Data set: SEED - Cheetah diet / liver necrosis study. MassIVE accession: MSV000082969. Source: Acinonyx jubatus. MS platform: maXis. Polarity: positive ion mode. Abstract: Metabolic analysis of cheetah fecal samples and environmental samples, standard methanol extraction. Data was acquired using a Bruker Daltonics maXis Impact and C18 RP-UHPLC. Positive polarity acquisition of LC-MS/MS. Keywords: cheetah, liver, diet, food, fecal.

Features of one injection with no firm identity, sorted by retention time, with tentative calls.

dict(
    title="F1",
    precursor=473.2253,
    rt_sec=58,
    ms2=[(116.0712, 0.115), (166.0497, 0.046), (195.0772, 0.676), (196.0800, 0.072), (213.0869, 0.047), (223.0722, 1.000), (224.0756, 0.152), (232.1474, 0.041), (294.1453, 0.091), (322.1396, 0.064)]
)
Ion formula probably C20H33N4O9+. This ion alone may not settle the call.
Fragment ions: 322.1396 C15H20N3O5+ (C5H13NO4 lost) | 294.1453 C14H20N3O4+ (C6H13NO5 lost) | 223.0722 C10H11N2O4+ | 213.0869 C9H13N2O4+ | 195.0772 C9H11N2O3+ | 166.0497 C8H8NO3+ | 116.0712 C5H10NO2+

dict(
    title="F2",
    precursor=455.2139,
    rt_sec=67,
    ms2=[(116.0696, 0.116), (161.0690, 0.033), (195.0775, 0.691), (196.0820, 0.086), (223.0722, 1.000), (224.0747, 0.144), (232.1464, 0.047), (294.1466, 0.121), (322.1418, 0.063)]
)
Ion formula probably C20H31N4O8+. This spectrum alone may not be enough to confirm it.
Fragment ions: 223.0722 C10H11N2O4+ | 195.0775 C9H11N2O3+

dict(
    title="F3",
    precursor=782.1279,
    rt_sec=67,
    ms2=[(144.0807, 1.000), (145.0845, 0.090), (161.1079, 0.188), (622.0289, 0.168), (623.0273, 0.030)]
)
Low-mass fragments fit 161.1079 C10H13N2+, 144.0807 C10H10N+. Formula: undetermined. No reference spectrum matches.

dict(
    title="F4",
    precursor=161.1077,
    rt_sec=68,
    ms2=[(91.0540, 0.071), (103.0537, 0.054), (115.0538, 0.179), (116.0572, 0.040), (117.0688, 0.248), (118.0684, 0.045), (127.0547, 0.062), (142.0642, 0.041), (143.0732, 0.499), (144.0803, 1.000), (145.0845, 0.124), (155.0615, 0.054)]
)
[M+H]+ of C10H12N2, probably Tryptamine, NCCc1c[nH]c2ccccc12. Likely class: Indoles and derivatives.
Fragment ions: 144.0803 C10H10N+ (NH3 lost) | 143.0732 C10H9N+• | 115.0538 C9H7+ (CH6N2 lost) | 103.0537 C8H7+ (C2H6N2 lost) | 91.0540 C7H7+ (C3H6N2 lost)
Structure candidates for C10H12N2 [M+H]+, most likely first: Tryptamine, NCCc1c[nH]c2ccccc12: 0.83 | other: 0.17

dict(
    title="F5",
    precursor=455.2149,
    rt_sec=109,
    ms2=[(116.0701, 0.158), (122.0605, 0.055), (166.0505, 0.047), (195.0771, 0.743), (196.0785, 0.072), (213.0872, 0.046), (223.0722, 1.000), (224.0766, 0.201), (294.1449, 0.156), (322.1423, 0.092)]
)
Low-mass fragments fit 122.0605 C7H8NO+, 116.0701 C5H10NO2+. Formula: undetermined. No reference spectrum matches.

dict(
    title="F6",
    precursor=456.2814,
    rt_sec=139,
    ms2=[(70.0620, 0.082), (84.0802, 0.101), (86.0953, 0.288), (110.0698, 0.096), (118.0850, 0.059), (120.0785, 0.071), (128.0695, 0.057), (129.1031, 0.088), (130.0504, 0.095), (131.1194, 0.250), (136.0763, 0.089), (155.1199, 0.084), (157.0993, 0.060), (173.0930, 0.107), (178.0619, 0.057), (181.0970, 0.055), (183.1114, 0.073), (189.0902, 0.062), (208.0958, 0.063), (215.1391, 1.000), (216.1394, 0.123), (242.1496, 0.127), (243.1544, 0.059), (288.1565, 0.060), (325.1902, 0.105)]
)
Ion formula probably C21H38N5O6+.
Fragment ions: 288.1565 C12H22N3O5+ (C9H16N2O lost) | 242.1496 C11H20N3O3+ | 216.1394 C14H18NO+ | 215.1391 C10H19N2O3+ | 181.0970 C9H13N2O2+ | 178.0619 C8H8N3O2+ | 173.0930 C7H13N2O3+ | 136.0763 C8H10NO+ | 130.0504 C5H8NO3+ | 129.1031 C6H13N2O+ | 84.0802 C5H10N+
Structure candidates for C21H37N5O6 [M+H]+, most likely first: Gln-Leu-Val-Pro, CC(C)CC(NC(=O)C(N)CCC(N)=O)C(=O)NC(C(=O)N1CCCC1C(=O)O)C(C)C: 0.08 | CC(C)CC(N)C(=O)NCC(=O)NC(C)C(=O)N1CCCC1C(=O)NC(C(=O)O)C(C)C (in silico): 0.06 | other: 0.86

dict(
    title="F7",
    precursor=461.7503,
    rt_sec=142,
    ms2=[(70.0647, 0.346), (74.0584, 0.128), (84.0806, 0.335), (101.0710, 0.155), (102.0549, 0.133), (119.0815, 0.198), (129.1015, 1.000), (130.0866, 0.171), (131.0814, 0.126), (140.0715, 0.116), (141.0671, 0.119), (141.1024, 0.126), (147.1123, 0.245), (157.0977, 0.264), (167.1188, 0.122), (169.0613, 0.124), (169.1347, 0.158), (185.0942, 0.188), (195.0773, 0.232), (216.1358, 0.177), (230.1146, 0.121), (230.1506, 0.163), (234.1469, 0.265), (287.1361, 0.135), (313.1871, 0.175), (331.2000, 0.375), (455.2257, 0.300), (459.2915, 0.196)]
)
Low-mass fragments fit 169.1347 C9H17N2O+, 167.1188 C9H15N2O+, 147.1123 C6H15N2O2+, 140.0715 C7H10NO2+, 131.0814 C5H11N2O2+, 130.0866 C6H12NO2+, 119.0815 C4H11N2O2+, 102.0549 C4H8NO2+, 101.0710 C4H9N2O+, 84.0806 C5H10N+, 70.0647 C4H8N+. Formula: undetermined. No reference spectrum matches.

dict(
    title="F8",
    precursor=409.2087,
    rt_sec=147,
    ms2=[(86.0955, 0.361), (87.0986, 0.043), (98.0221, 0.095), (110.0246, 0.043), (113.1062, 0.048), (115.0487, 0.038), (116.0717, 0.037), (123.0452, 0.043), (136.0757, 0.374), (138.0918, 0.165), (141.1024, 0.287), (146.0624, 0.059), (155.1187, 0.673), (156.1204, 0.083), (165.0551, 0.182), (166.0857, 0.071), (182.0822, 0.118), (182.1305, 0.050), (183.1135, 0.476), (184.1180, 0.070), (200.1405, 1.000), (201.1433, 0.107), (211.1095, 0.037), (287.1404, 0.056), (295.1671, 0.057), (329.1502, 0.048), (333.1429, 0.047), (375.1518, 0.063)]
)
Tentatively Asn-Leu-Tyr, CC(C)CC(NC(=O)C(N)CC(N)=O)C(=O)NC(Cc1ccc(O)cc1)C(=O)O or a related isomer (C19H28N4O6, [M+H]+). Likely class: Polypeptides.
Fragment ions: 329.1502 C18H21N2O4+ (CH8N2O2 lost) | 295.1671 C15H23N2O4+ (C4H6N2O2 lost) | 287.1404 C16H19N2O3+ (C3H10N2O3 lost) | 200.1405 C9H18N3O2+ | 183.1135 C9H15N2O2+ | 182.0822 C9H12NO3+ | 166.0857 C9H12NO2+ | 165.0551 C9H9O3+ | 155.1187 C8H15N2O+ | 141.1024 C7H13N2O+ | 138.0918 C8H12NO+ | 136.0757 C8H10NO+ | 123.0452 C7H7O2+ | 110.0246 C5H4NO2+
Structure candidates for C19H28N4O6 [M+H]+, most likely first: Asn-Leu-Tyr, CC(C)CC(NC(=O)C(N)CC(N)=O)C(=O)NC(Cc1ccc(O)cc1)C(=O)O: 0.42 | Asn-Ile-Tyr, CCC(C)C(NC(=O)C(N)CC(N)=O)C(=O)NC(Cc1ccc(O)cc1)C(=O)O: 0.10 | other: 0.48

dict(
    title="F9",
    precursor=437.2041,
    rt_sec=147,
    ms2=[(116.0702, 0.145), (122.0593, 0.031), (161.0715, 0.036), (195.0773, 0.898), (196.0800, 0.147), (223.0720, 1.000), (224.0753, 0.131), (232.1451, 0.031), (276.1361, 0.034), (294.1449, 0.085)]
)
Ion formula probably C20H29N4O7+.
Fragment ions: 294.1449 C14H20N3O4+ (C6H9NO3 lost) | 223.0720 C10H11N2O4+ | 195.0773 C9H11N2O3+ | 116.0702 C5H10NO2+

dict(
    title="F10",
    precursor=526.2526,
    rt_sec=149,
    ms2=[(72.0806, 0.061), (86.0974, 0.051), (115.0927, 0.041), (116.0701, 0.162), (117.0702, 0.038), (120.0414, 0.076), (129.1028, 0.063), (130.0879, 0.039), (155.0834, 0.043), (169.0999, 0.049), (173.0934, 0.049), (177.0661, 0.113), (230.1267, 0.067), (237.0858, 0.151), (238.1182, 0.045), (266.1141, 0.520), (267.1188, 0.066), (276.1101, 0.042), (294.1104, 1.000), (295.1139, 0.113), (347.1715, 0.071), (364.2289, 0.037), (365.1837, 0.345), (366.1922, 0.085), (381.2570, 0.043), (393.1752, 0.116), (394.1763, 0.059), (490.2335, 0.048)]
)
Low-mass fragments fit 129.1028 C6H13N2O+, 116.0701 C5H10NO2+, 86.0974 C5H12N+, 72.0806 C4H10N+. Formula: undetermined. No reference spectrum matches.

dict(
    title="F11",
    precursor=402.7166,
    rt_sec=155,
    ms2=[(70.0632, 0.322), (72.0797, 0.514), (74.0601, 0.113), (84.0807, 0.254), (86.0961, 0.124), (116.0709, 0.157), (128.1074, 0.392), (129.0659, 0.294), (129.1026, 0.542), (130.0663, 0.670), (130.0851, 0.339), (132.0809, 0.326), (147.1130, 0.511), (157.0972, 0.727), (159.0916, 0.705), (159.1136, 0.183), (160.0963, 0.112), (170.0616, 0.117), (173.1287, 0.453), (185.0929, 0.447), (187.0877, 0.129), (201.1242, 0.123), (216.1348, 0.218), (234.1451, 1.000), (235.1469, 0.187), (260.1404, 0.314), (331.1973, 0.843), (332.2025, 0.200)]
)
Low-mass fragments fit 159.0916 C10H11N2+, 147.1130 C6H15N2O2+, 132.0809 C9H10N+, 130.0663 C9H8N+, 129.1026 C6H13N2O+, 129.0659 C5H9N2O2+, 128.1074 C7H14NO+, 116.0709 C5H10NO2+, 86.0961 C5H12N+, 84.0807 C5H10N+, 74.0601 C3H8NO+. Formula: undetermined. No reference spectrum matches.

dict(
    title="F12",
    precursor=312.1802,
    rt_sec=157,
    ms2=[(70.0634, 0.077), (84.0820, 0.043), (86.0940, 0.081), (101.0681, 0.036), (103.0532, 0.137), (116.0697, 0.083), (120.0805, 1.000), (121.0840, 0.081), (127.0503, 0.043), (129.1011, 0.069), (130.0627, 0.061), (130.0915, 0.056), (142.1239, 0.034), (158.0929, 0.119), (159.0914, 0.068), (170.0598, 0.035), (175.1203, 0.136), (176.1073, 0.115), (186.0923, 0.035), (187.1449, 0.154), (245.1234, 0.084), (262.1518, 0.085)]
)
Low-mass fragments fit 159.0914 C10H11N2+, 120.0805 C8H10N+. Ranked ion formulas (unconfirmed): C16H26NO5+ 0.08. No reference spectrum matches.

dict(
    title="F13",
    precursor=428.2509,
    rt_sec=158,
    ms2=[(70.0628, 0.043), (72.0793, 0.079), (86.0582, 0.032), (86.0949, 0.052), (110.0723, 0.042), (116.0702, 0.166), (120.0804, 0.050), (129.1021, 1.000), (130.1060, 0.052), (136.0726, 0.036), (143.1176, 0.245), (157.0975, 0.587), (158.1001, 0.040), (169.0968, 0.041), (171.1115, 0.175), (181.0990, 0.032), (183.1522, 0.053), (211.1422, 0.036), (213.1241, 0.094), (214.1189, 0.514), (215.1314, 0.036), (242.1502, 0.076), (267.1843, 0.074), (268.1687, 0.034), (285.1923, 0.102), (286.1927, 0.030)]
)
Tentatively CC(C)C(NC(=O)CN)C(=O)NCC(=O)NC(C(=O)N1CCCC1C(=O)O)C(C)C or a related isomer (C19H33N5O6, [M+H]+). Likely class: Polypeptides.
Fragment ions: 285.1923 C13H25N4O3+ (C6H9NO3 lost) | 242.1502 C11H20N3O3+ (C8H14N2O3 lost) | 214.1189 C9H16N3O3+ | 213.1241 C10H17N2O3+ | 169.0968 C8H13N2O2+ | 157.0975 C7H13N2O2+ | 143.1176 C7H15N2O+ | 129.1021 C6H13N2O+ | 120.0804 C8H10N+ | 116.0702 C5H10NO2+ | 110.0723 C5H8N3+
Structure candidates for C19H33N5O6 [M+H]+, most likely first: CC(C)C(NC(=O)CN)C(=O)NCC(=O)NC(C(=O)N1CCCC1C(=O)O)C(C)C: 0.59 | other: 0.41

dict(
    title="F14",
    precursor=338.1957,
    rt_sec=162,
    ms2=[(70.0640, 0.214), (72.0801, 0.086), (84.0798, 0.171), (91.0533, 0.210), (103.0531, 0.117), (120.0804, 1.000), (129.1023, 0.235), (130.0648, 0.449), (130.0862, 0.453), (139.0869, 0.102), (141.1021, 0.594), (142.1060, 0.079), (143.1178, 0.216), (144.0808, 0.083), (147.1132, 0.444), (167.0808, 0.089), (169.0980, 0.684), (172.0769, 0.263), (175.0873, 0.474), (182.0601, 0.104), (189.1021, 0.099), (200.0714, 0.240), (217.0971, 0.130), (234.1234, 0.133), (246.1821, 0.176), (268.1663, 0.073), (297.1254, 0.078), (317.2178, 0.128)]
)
Low-mass fragments fit 144.0808 C10H10N+, 130.0648 C9H8N+, 120.0804 C8H10N+, 72.0801 C4H10N+. Formula: undetermined. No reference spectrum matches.

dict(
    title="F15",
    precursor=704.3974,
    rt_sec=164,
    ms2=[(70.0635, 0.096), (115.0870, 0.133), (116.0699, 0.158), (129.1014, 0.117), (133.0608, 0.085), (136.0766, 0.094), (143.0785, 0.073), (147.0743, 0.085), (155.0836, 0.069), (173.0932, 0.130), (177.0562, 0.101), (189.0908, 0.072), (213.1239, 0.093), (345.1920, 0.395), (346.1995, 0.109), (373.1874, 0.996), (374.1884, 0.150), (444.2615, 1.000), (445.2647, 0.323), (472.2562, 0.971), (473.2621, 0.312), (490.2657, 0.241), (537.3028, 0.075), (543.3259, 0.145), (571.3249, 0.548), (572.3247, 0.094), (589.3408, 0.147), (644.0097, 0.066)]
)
Low-mass fragments fit 136.0766 C8H10NO+, 116.0699 C5H10NO2+, 115.0870 C5H11N2O+. Formula: undetermined. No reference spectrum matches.

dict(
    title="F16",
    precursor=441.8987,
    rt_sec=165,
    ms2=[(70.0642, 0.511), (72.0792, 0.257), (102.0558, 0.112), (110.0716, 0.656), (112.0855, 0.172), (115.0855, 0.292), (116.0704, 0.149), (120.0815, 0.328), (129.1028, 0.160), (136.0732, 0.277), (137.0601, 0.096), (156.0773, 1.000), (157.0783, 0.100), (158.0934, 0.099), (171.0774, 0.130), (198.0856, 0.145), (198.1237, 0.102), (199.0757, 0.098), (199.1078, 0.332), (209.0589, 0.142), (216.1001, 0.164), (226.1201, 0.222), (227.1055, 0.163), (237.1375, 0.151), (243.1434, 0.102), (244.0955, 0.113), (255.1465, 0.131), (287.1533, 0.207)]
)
Low-mass fragments fit 129.1028 C6H13N2O+, 120.0815 C8H10N+, 116.0704 C5H10NO2+, 102.0558 C4H8NO2+. Formula: undetermined. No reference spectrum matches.

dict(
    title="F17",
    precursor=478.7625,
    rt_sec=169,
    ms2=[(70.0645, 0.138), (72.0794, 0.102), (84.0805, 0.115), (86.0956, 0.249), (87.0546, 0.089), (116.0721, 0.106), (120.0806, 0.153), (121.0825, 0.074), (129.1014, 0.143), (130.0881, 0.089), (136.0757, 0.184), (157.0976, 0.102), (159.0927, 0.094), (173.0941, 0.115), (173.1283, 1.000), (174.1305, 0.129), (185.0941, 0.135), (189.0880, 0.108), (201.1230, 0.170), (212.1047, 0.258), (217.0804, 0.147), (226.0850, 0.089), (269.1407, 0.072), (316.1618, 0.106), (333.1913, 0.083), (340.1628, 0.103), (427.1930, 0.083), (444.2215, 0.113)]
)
Low-mass fragments fit 120.0806 C8H10N+, 87.0546 C3H7N2O+, 84.0805 C5H10N+, 70.0645 C4H8N+. Formula: undetermined. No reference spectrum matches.

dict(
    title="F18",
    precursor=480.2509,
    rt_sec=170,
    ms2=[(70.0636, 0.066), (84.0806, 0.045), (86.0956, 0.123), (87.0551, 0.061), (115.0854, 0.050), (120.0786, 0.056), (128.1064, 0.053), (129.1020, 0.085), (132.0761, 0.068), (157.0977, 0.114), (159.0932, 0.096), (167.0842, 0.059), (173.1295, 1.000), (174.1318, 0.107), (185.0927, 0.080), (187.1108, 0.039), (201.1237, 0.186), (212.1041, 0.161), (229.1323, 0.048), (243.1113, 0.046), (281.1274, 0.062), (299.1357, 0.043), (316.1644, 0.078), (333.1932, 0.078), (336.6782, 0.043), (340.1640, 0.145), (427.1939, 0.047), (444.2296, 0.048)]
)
Low-mass fragments fit 87.0551 C3H7N2O+, 86.0956 C5H12N+. Formula: undetermined. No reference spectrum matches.

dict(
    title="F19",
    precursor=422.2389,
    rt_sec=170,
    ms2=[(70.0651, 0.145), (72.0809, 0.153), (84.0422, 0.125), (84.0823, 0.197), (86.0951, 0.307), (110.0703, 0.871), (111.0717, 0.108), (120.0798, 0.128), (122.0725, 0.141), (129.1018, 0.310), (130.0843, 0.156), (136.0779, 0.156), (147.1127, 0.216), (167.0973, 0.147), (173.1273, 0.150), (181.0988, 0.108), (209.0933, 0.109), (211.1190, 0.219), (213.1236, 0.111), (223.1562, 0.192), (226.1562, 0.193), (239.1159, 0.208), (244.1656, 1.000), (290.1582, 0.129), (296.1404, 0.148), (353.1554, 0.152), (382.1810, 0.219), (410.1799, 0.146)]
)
Low-mass fragments fit 147.1127 C6H15N2O2+, 72.0809 C4H10N+, 70.0651 C4H8N+. Formula: undetermined. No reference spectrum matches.
